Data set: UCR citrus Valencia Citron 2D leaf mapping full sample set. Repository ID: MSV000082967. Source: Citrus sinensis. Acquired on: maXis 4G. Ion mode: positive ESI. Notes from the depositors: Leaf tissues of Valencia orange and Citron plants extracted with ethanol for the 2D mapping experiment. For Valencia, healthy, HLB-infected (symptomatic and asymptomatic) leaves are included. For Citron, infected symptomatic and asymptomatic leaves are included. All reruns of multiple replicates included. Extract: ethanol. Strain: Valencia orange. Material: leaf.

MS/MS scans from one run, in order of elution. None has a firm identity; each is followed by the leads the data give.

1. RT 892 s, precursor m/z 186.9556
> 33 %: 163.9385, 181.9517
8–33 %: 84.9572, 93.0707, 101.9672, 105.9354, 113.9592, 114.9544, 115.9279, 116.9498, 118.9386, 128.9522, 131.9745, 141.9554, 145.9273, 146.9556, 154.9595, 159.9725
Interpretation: Likely inorganic or metal-containing ion. (p = 0.80)

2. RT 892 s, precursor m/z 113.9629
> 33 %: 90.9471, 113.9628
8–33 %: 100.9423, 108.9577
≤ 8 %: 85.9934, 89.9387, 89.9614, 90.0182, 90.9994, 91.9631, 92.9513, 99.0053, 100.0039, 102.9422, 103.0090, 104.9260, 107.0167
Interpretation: Likely inorganic or metal-containing ion. (p = 0.80)

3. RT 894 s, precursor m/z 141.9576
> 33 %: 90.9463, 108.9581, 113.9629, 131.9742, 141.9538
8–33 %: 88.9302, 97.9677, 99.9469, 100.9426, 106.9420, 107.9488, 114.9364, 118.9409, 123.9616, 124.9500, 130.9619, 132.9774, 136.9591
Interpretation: Likely inorganic or metal-containing ion. (p = 0.80)

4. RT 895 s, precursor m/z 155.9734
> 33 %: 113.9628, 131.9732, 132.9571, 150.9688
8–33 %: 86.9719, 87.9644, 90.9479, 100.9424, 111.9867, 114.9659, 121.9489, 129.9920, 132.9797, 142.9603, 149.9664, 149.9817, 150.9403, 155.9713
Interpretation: Likely inorganic or metal-containing ion. (p = 0.80)

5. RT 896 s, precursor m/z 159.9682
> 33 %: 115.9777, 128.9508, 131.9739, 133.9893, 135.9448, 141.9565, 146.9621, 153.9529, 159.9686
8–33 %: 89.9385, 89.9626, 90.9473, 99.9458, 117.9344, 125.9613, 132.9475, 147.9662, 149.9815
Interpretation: Likely inorganic or metal-containing ion. (p = 0.80)

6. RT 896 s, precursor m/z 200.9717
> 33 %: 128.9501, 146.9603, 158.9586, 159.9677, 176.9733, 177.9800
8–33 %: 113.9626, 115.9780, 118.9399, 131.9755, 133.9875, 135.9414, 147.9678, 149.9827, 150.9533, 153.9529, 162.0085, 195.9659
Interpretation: Tentative composition C9H3ClNaO2+. A better scan would help confirm this. Much of the strong signal is not assigned to this ion.
